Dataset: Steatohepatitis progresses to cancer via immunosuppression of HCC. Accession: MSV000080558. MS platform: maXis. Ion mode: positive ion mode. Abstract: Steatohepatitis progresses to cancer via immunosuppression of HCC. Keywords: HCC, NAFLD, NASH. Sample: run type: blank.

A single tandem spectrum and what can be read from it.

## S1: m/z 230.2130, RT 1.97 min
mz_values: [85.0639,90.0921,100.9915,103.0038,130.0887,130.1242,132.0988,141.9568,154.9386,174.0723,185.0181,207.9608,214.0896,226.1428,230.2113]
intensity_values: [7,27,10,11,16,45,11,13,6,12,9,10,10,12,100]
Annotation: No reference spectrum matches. No formula scored well. Small ions: 130.1242 C7H16NO+, 90.0921 C4H12NO+.
